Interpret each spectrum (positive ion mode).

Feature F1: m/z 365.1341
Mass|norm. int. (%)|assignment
79.054|3|
84.081|4|
86.097|4|
91.055|2|
92.049|17|C6H6N+
97.029|2|
120.044|70|C7H6NO+
121.052|2|
123.167|2|
129.102|2|
136.040|7|C7H6NO2+
137.047|7|
145.039|2|
161.035|5|C8H5N2O2+
164.071|13|C9H10NO2+
165.078|46|C9H11NO2+•
187.050|9|C10H7N2O2+
197.073|3|
201.064|3|
219.076|20|C11H11N2O3+
241.061|3|
243.076|3|
247.107|3|
269.056|4|C14H9N2O4+ (loss of C3H12O3)
287.066|6|C14H11N2O5+ (loss of C3H10O2)
301.080|3|
319.091|19|C15H15N2O6+ (loss of C2H6O)
337.103|100|C15H17N2O7+ (loss of C2H4)
Result: C17H21N2O7+; most likely C17H20N2O7 as [M+H]+. No structure assigned. (p = 0.76). Observed at 284 s.

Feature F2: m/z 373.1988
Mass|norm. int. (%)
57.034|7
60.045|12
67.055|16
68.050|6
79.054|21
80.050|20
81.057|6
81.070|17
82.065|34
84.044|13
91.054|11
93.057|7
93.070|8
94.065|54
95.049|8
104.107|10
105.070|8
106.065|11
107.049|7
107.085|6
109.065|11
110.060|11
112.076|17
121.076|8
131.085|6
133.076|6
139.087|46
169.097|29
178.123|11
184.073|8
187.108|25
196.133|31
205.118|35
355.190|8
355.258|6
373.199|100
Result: Tentative composition C20H30NaO5+. A better scan would help confirm this. Some main peaks are unassigned, so the spectrum may be mixed. Observed at 288 s.

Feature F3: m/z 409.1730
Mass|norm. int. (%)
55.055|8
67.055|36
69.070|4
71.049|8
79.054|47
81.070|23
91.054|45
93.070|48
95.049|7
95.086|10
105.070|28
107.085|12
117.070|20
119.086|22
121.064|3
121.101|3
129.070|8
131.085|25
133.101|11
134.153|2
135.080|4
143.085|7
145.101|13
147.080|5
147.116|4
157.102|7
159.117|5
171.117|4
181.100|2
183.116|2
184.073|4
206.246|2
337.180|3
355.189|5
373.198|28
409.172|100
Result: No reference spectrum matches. No formula scored well. Low-mass fragments fit 171.117 C13H15+, 159.117 C12H15+, 157.102 C12H13+, 147.116 C11H15+, 145.101 C11H13+, 143.085 C11H11+, 133.101 C10H13+, 131.085 C10H11+, 129.070 C10H9+, 121.101 C9H13+, 119.086 C9H11+, 117.070 C9H9+, 107.085 C8H11+, 105.070 C8H9+, 95.086 C7H11+, 95.049 C6H7O+, 93.070 C7H9+, 91.054 C7H7+, 81.070 C6H9+, 79.054 C6H7+, 71.049 C4H7O+, 69.070 C5H9+, 67.055 C5H7+, 55.055 C4H7+. Observed at 289 s.

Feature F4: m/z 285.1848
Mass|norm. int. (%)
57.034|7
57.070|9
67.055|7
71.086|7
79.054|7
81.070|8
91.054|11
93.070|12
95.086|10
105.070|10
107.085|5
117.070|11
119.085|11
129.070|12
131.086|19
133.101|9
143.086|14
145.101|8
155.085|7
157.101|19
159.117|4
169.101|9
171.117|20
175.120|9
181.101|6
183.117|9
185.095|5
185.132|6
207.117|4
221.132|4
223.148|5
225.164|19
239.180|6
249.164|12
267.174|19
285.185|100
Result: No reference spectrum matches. No formula scored well. Losses from the precursor: H2O to 267.174, 2 H2O to 249.164, CH2O2 to 239.180, C2H4O2 to 225.164. Low-mass fragments fit 171.117 C13H15+, 169.101 C13H13+, 159.117 C12H15+, 157.101 C12H13+, 155.085 C12H11+, 145.101 C11H13+, 143.086 C11H11+, 133.101 C10H13+, 131.086 C10H11+, 129.070 C10H9+, 119.085 C9H11+, 117.070 C9H9+, 107.085 C8H11+, 105.070 C8H9+, 95.086 C7H11+, 93.070 C7H9+, 91.054 C7H7+, 81.070 C6H9+, 79.054 C6H7+, 71.086 C5H11+, 67.055 C5H7+, 57.070 C4H9+, 57.034 C3H5O+. Observed at 289 s.

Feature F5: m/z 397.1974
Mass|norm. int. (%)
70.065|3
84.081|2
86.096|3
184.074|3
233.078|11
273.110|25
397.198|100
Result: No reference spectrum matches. No formula scored well. Low-mass fragments fit 86.096 C5H12N+, 84.081 C5H10N+, 70.065 C4H8N+. Observed at 290 s.

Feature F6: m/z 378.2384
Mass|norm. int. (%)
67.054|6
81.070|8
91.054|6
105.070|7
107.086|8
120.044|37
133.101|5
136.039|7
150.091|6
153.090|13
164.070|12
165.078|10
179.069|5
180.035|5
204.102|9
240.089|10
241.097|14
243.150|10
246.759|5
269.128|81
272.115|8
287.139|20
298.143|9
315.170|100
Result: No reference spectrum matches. Tentative formulas, best first: C20H32N3O4+ (61% of fragment height). Low-mass fragments fit 150.091 C9H12NO+, 133.101 C10H13+, 107.086 C8H11+, 105.070 C8H9+, 91.054 C7H7+, 81.070 C6H9+, 67.054 C5H7+. Observed at 290 s.

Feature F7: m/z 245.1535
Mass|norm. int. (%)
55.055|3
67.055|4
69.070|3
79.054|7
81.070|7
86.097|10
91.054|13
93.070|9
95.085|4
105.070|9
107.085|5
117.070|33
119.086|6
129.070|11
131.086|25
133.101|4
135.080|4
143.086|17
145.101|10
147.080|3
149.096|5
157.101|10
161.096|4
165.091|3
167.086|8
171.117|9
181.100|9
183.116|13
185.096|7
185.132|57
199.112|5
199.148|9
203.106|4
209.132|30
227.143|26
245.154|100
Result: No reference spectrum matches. No formula scored well. Losses from the precursor: H2O to 227.143, 2 H2O to 209.132, CH2O2 to 199.148, C2H4O2 to 185.132. Low-mass fragments fit 171.117 C13H15+, 157.101 C12H13+, 149.096 C10H13O+, 145.101 C11H13+, 143.086 C11H11+, 135.080 C9H11O+, 131.086 C10H11+, 129.070 C10H9+, 119.086 C9H11+, 117.070 C9H9+, 107.085 C8H11+, 105.070 C8H9+, 95.085 C7H11+, 93.070 C7H9+, 91.054 C7H7+, 86.097 C5H12N+, 81.070 C6H9+, 79.054 C6H7+, 69.070 C5H9+, 67.055 C5H7+, 55.055 C4H7+. Observed at 291 s.

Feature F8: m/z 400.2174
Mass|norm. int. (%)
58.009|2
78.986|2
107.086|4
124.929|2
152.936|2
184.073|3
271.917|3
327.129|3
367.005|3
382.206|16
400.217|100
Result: Tentative composition C22H32NaO5+. The selected precursor is its M+1 isotope peak. Observed at 291 s.

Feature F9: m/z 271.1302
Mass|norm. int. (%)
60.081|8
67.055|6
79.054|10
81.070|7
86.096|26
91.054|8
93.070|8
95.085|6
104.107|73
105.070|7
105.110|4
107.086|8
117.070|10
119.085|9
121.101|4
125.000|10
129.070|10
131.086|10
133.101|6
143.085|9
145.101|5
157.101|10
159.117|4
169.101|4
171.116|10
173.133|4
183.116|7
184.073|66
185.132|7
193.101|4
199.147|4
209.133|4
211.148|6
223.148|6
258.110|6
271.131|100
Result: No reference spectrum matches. No formula scored well. Low-mass fragments fit 173.133 C13H17+, 171.116 C13H15+, 159.117 C12H15+, 157.101 C12H13+, 145.101 C11H13+, 143.085 C11H11+, 133.101 C10H13+, 131.086 C10H11+, 129.070 C10H9+, 121.101 C9H13+, 119.085 C9H11+, 117.070 C9H9+, 107.086 C8H11+, 105.070 C8H9+, 104.107 C5H14NO+, 95.085 C7H11+, 93.070 C7H9+, 91.054 C7H7+, 86.096 C5H12N+, 81.070 C6H9+, 79.054 C6H7+, 67.055 C5H7+, 60.081 C3H10N+. Observed at 293 s.

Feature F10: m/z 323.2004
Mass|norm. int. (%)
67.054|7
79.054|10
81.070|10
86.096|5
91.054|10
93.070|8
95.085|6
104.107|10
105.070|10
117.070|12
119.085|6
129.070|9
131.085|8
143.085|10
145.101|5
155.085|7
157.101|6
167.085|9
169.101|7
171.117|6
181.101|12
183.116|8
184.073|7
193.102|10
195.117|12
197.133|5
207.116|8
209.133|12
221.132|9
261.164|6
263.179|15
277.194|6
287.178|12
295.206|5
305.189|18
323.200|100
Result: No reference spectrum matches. No formula scored well. Losses from the precursor: CO to 295.206, CH2O2 to 277.194, C2H4O2 to 263.179. Low-mass fragments fit 171.117 C13H15+, 169.101 C13H13+, 157.101 C12H13+, 155.085 C12H11+, 145.101 C11H13+, 143.085 C11H11+, 131.085 C10H11+, 129.070 C10H9+, 119.085 C9H11+, 117.070 C9H9+, 105.070 C8H9+, 104.107 C5H14NO+, 95.085 C7H11+, 93.070 C7H9+, 91.054 C7H7+, 86.096 C5H12N+, 81.070 C6H9+, 79.054 C6H7+, 67.054 C5H7+. Observed at 293 s.

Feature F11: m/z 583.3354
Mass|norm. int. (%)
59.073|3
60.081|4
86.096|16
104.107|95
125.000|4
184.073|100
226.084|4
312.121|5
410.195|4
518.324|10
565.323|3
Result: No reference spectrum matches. Tentative formulas, best first: C31H48N2NaO7+ (85% of fragment height). Low-mass fragments fit 104.107 C5H14NO+, 86.096 C5H12N+. Observed at 296 s.

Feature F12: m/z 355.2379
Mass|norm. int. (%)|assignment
57.034|7|C3H5O+
57.070|4|
62.060|4|
67.055|3|
70.065|4|
79.054|4|C6H7+
85.029|6|C4H5O2+
86.060|18|C4H8NO+
93.070|3|
95.085|3|
98.060|63|C5H8NO+
98.096|17|C6H12N+
105.070|5|C8H9+
107.049|3|
112.076|30|C6H10NO+
117.070|4|C9H9+
119.085|8|C9H11+
124.076|100|C7H10NO+
129.069|9|C10H9+
131.086|10|C10H11+
133.101|5|C10H13+
137.045|4|
138.091|9|C8H12NO+
143.086|7|C11H11+
145.101|5|C11H13+
157.101|18|C12H13+
159.081|3|
159.117|97|C12H15+
185.132|98|C14H17+
209.128|22|C11H17N2O2+
270.185|28|C18H24NO+ (loss of C4H7NO)
284.194|20|
284.224|3|
284.695|8|
337.180|3|
355.237|33|C22H31N2O2+ precursor
Result: Tentative composition C22H31N2O2+. A better scan would help confirm this. (p = 0.76). Observed at 297 s.

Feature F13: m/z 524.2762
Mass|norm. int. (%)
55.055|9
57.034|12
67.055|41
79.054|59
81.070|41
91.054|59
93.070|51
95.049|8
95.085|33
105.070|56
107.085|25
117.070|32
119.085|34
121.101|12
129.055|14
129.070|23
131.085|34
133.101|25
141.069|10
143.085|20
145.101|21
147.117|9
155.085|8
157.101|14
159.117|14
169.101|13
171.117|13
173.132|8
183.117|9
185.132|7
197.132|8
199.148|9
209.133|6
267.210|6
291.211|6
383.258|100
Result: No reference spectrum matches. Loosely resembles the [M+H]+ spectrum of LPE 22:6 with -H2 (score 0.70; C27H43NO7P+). Tentative formulas, best first: C27H43NO7P+ (100% of fragment height). Losses from the precursor: C2H8NO4P to 383.258. Low-mass fragments fit 173.132 C13H17+, 171.117 C13H15+, 169.101 C13H13+, 159.117 C12H15+, 157.101 C12H13+, 155.085 C12H11+, 147.117 C11H15+, 145.101 C11H13+, 143.085 C11H11+, 141.069 C11H9+, 133.101 C10H13+, 131.085 C10H11+, 129.070 C10H9+, 129.055 C6H9O3+, 121.101 C9H13+, 119.085 C9H11+, 117.070 C9H9+, 107.085 C8H11+, 105.070 C8H9+, 95.085 C7H11+, 95.049 C6H7O+, 93.070 C7H9+, 91.054 C7H7+, 81.070 C6H9+, 79.054 C6H7+, 67.055 C5H7+, 57.034 C3H5O+, 55.055 C4H7+. Observed at 298 s.

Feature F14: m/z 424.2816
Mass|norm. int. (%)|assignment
60.081|4|
86.096|11|C5H12N+
104.107|100|C5H14NO+
125.000|7|C2H6O4P+
184.073|12|C5H15NO4P+
424.283|12|C20H43NO6P+ precursor
Result: Tentatively the lipid LPC O-12:1 (C20H42NO6P, [M+H]+). (p = 0.63). Observed at 298 s.

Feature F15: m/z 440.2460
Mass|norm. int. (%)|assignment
67.055|14|C5H7+
76.022|7|C2H6NS+
79.054|11|C6H7+
81.070|27|C6H9+
85.011|4|C4H5S+
85.065|3|
91.054|8|C7H7+
93.070|28|C7H9+
95.085|9|C7H11+
105.001|5|C3H5O2S+
105.070|9|C8H9+
107.085|21|C8H11+
109.065|10|C7H9O+
109.101|4|C8H13+
111.080|5|C7H11O+
117.070|4|
119.086|7|C9H11+
121.101|12|C9H13+
122.027|100|C3H8NO2S+
125.096|6|C8H13O+
127.075|7|C7H11O2+
129.070|3|
131.085|10|C10H11+
133.101|5|C10H13+
137.060|15|C8H9O2+
137.096|5|C9H13O+
145.101|7|C11H13+
147.117|14|C11H15+
149.133|37|C11H17+
159.117|7|C12H15+
173.132|10|C13H17+
184.074|8|
185.132|3|
191.143|3|
301.216|10|C20H29O2+
319.226|11|C20H31O3+
Result: Likely LTE4, CCCCCC=CCC=CC=CC=CC(SCC(N)C(=O)O)C(O)CCCC(=O)O or a close isomer (C23H37NO5S, [M+H]+). (p = 0.82). Observed at 300 s.
Candidates for C23H37NO5S [M+H]+, with the chance of each: LTE4, CCCCCC=CCC=CC=CC=CC(SCC(N)C(=O)O)C(O)CCCC(=O)O 0.48 | CCCCCC=CCC=CC=CC(=O)CC(CCCCC(=O)O)SCC(N)C(=O)O (in silico) 0.04 | something else 0.48

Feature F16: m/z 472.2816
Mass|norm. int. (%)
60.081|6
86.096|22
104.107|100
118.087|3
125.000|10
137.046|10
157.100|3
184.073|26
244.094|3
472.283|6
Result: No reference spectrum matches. No formula scored well. Low-mass fragments fit 137.046 C5H5N4O+, 104.107 C5H14NO+, 86.096 C5H12N+, 60.081 C3H10N+. Observed at 300 s.

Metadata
Source given for the study: environmental samples
MS platform: Q Exactive
Study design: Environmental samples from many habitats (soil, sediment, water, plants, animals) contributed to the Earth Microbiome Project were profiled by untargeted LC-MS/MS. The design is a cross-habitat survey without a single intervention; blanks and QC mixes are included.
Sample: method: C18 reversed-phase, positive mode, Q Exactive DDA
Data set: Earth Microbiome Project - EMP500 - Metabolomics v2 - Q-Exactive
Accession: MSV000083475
